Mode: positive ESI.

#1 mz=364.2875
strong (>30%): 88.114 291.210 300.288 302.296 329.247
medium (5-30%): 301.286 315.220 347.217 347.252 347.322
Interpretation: Formula: undetermined. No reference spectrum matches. Elutes at 0.9 min.

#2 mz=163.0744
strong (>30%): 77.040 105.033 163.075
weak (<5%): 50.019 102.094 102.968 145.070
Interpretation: Tentative composition C10H11O2+. This scan alone may not settle the call. Confidence 0.53. Elutes at 1.0 min.
Possible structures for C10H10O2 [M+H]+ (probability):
Benzoylacetone, CC(=O)CC(=O)c1ccccc1: 18%
none of these: 82%
Fragment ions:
163.075 C10H11O2+ (precursor)
105.033 C7H5O+ (loss of C3H6O)

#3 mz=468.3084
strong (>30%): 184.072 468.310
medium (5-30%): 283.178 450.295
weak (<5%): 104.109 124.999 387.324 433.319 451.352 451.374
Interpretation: The ion is C22H47NO7P+. Likely class: Glycerophospholipids. This scan alone may not settle the call. Confidence 0.98. Elutes at 1.0 min.
Fragment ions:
468.310 C22H47NO7P+ (precursor)
184.072 C5H15NO4P+
124.999 C2H6O4P+

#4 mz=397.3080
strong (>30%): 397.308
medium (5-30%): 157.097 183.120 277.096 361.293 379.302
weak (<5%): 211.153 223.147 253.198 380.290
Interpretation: Tentative composition C27H41O2+. This scan alone may not settle the call. Elutes at 1.4 min.

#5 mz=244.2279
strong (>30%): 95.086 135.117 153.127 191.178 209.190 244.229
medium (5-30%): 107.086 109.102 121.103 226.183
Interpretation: C14H30NO2+; most likely C14H26O2 as [M+NH4]+. No structure assigned. Confidence 0.78. Elutes at 0.9 min.
Fragment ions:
244.229 C14H30NO2+ (precursor)
209.190 C14H25O+ (loss of H2O + NH3)
191.178 C14H23+ (loss of 2 H2O + NH3)
109.102 C8H13+
107.086 C8H11+
95.086 C7H11+

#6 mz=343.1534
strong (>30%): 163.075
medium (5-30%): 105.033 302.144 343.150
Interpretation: [M+H]+ of C20H22O5; best candidate, uncertain: Di(propylene glycol) dibenzoate, CC(COCC(C)OC(=O)c1ccccc1)OC(=O)c1ccccc1. Confidence 0.69. Elutes at 1.0 min.
Possible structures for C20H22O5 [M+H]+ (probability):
Di(propylene glycol) dibenzoate, CC(COCC(C)OC(=O)c1ccccc1)OC(=O)c1ccccc1: 69%
2-(2-benzoyloxypropoxy)propyl benzoate, CC(COC(=O)c1ccccc1)OCC(C)OC(=O)c1ccccc1: 9%
3-(3-benzoyloxypropoxy)propyl benzoate, O=C(OCCCOCCCOC(=O)c1ccccc1)c1ccccc1: 8%
2-(1-benzoyloxypropan-2-yloxy)propyl benzoate, CC(COC(=O)c1ccccc1)OC(C)COC(=O)c1ccccc1: 8%
none of these: 6%
Fragment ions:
343.150 C20H23O5+ (precursor)
163.075 C10H11O2+
105.033 C7H5O+

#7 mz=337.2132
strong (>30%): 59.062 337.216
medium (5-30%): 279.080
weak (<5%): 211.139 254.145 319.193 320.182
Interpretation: Tentative composition C18H34KO3+. Another ion of the same compound would help confirm this. Elutes at 0.9 min.

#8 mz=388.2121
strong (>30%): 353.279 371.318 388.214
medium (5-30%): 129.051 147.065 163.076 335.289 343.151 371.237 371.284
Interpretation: Tentative composition C22H30NO5+. The call may need more than this one scan. Elutes at 1.0 min.

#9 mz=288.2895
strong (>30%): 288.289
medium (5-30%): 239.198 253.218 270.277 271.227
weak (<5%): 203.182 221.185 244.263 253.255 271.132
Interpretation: Tentative composition C17H38NO2+. Elutes at 1.4 min.

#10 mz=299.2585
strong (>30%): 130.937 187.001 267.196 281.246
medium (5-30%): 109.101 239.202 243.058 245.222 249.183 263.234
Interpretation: The ion is C18H35O3+. This scan alone may not settle the call. Elutes at 0.9 min.

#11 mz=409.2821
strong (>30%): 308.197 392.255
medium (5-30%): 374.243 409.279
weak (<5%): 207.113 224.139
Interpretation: Tentative composition C21H37N4O4+. Confidence 0.89. Elutes at 0.9 min.
Possible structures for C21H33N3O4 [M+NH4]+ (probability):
CC(C)(C)C(=O)Nc1cc(NC(=O)C(C)(C)C)c(O)c(NC(=O)C(C)(C)C)c1 (in silico): 17%
none of these: 83%
Fragment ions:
409.279 C21H37N4O4+ (precursor)
392.255 C21H34N3O4+ (loss of NH3)
374.243 C21H32N3O3+ (loss of H2O + NH3)
308.197 C16H26N3O3+
207.113 C11H15N2O2+

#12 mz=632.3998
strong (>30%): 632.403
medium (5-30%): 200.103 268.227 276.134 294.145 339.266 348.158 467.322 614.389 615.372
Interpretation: Losses from the precursor: NH3 to 615.372, H2O to 614.389. Formula: undetermined. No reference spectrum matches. Elutes at 0.9 min.

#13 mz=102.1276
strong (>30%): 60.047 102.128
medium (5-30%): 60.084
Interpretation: Tentative composition C6H16N+. Elutes at 1.2 min.

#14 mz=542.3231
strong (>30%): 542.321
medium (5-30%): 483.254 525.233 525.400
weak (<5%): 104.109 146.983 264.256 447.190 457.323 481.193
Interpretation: Tentative composition C28H49NO7P+. Elutes at 1.3 min.

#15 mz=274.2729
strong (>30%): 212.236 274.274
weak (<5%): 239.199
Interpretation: The ion is C16H36NO2+. This scan alone may not settle the call. Confidence 0.96. Elutes at 0.8 min.
Fragment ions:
274.274 C16H36NO2+ (precursor)
212.236 C14H30N+ (loss of C2H6O2)

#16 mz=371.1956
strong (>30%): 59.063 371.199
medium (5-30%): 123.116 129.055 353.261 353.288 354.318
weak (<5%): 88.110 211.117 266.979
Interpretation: Small ions: 129.055 C6H9O3+, 123.116 C9H15+. Formula: undetermined. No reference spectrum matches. Elutes at 1.2 min.

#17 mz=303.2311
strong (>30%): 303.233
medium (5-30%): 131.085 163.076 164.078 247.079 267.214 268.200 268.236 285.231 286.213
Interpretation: Tentative composition C20H31O2+. Elutes at 0.8 min.

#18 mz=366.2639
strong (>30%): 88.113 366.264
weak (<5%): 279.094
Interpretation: Tentative composition C21H36NO4+. Confidence 0.85. Elutes at 0.9 min.
Possible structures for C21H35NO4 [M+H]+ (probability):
CCCCCCCCCCCCNC(Cc1ccc(O)c(O)c1)C(=O)O: 5%
none of these: 95%
Fragment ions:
366.264 C21H36NO4+ (precursor)
88.113 C5H14N+

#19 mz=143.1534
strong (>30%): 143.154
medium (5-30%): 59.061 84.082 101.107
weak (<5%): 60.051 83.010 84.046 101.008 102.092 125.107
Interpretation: C8H19N2+; most likely C8H18N2 as [M+H]+. No structure assigned. Confidence 0.87. Elutes at 1.3 min.
Possible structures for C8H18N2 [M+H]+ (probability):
N,N'-di(propan-2-yl)ethene-1,2-diamine, CC(C)NC=CNC(C)C: 6%
N,N'-di(propan-2-yl)ethanimidamide, CC(=NC(C)C)NC(C)C: 6%
none of these: 88%
Fragment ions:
143.154 C8H19N2+ (precursor)
101.107 C5H13N2+ (loss of C3H6)
59.061 C2H7N2+ (loss of C6H12)

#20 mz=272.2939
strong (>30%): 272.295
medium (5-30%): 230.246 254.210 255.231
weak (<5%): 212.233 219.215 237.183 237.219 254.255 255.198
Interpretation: Losses from the precursor: C3H6 to 230.246. Formula: undetermined. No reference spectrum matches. Elutes at 1.4 min.

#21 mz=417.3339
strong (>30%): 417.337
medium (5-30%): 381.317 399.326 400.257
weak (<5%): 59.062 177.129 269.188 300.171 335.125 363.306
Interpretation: The ion is C27H45O3+. Elutes at 1.2 min.

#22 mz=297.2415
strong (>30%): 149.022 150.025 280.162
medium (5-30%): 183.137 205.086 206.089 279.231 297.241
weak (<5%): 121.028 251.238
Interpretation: Tentative composition C18H33O3+. Another ion of the same compound would help confirm this. Much of the strong signal is not assigned to this ion. Elutes at 0.9 min.

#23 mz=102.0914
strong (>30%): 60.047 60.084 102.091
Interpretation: Tentative composition C5H12NO+. Elutes at 0.9 min.

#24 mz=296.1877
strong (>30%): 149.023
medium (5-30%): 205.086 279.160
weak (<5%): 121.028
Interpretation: Tentatively Dibutyl phthalate, CCCCOC(=O)c1ccccc1C(=O)OCCCC or a related isomer (C16H22O4, [M+NH4]+). This scan alone may not settle the call. Confidence 0.57. Elutes at 0.9 min.
Possible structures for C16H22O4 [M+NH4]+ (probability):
Dibutyl phthalate, CCCCOC(=O)c1ccccc1C(=O)OCCCC: 57%
none of these: 43%
Fragment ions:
279.160 C16H23O4+ (loss of NH3)
149.023 C8H5O3+

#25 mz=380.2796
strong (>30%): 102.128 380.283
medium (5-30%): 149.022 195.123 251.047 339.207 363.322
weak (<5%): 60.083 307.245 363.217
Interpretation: Small ions: 102.128 C6H16N+. Ranked ion formulas (unconfirmed): C22H38NO4+ (score 0.46, explains 33%). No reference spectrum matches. Elutes at 0.9 min.

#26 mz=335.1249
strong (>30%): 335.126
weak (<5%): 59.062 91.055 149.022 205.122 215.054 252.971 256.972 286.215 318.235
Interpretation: The ion is C19H20NaO4+. Another ion of the same compound would help confirm this. Elutes at 0.9 min.

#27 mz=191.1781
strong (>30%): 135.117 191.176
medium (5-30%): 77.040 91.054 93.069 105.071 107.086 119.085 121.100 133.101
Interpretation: Small ions: 135.117 C10H15+, 133.101 C10H13+, 119.085 C9H11+, 93.069 C7H9+, 91.054 C7H7+. Often a marker: 91.054 (benzyl or tropylium); isomers are possible. Formula: undetermined. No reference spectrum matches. Elutes at 0.8 min.

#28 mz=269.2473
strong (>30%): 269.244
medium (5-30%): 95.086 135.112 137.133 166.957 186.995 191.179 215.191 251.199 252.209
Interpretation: Small ions: 137.133 C10H17+, 95.086 C7H11+. Formula: undetermined. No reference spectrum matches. Elutes at 1.4 min.

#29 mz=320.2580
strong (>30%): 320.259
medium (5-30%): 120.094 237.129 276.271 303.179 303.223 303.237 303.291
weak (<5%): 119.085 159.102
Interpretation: Tentative composition C20H34NO2+. Elutes at 1.4 min.

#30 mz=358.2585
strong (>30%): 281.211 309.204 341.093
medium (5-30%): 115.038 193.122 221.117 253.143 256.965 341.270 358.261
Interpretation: Tentative composition C19H36NO5+. Confidence 0.54. Elutes at 1.4 min.
Fragment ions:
358.261 C19H36NO5+ (precursor)
309.204 C18H29O4+ (loss of CH7NO)
281.211 C17H29O3+ (loss of C2H7NO2)
193.122 C12H17O2+
115.038 C5H7O3+

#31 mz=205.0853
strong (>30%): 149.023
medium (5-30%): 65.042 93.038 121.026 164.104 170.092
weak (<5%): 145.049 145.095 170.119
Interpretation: [M+H-H2O]+ of C12H14O4; best candidate, uncertain: Monobutyl phthalate, CCCCOC(=O)c1ccccc1C(=O)O. Likely class: Benzene and substituted derivatives. This scan alone may not settle the call. Confidence 0.53. Elutes at 1.0 min.
Possible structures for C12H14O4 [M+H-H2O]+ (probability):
Monobutyl phthalate, CCCCOC(=O)c1ccccc1C(=O)O: 53%
none of these: 47%
Fragment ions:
149.023 C8H5O3+ (loss of C4H8)

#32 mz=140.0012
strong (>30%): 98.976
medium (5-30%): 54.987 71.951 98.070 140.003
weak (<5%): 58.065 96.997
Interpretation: Reads as inorganic or metal-containing ion. Confidence 0.80. Elutes at 1.4 min.

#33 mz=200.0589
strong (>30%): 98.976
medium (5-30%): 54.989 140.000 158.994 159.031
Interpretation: Probably not a sample metabolite as such: calcium adduct ion, CaC7H14NO3+. Confidence 0.58. Elutes at 1.4 min.

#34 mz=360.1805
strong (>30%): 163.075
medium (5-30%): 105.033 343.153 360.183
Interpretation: Tentatively Di(propylene glycol) dibenzoate, CC(COCC(C)OC(=O)c1ccccc1)OC(=O)c1ccccc1 or a related isomer (C20H22O5, [M+NH4]+). Confidence 0.58. Elutes at 1.0 min.
Possible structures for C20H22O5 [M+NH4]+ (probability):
Di(propylene glycol) dibenzoate, CC(COCC(C)OC(=O)c1ccccc1)OC(=O)c1ccccc1: 40%
3-(3-benzoyloxypropoxy)propyl benzoate, O=C(OCCCOCCCOC(=O)c1ccccc1)c1ccccc1: 8%
2-(2-benzoyloxypropoxy)propyl benzoate, CC(COC(=O)c1ccccc1)OCC(C)OC(=O)c1ccccc1: 4%
2-(1-benzoyloxypropan-2-yloxy)propyl benzoate, CC(COC(=O)c1ccccc1)OC(C)COC(=O)c1ccccc1: 3%
none of these: 45%
Fragment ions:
360.183 C20H26NO5+ (precursor)
343.153 C20H23O5+ (loss of NH3)
163.075 C10H11O2+
105.033 C7H5O+

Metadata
Organism: Mus musculus
Study design: Macrophages from wild type and RAGE knockout mice were left untreated or exposed to BSA control, palmitate plus oleate, or conditioned media from adipocytes treated with BSA or palmitate plus oleate. The study examines how fatty acids and genotype affect macrophage lipid levels, with 4 replicates per group.
Genotype: RAGE knockout
Method: QTOF positive mode
Treatment: adipocyte conditioned medium, palmitate + oleate
Material: macrophages
Project: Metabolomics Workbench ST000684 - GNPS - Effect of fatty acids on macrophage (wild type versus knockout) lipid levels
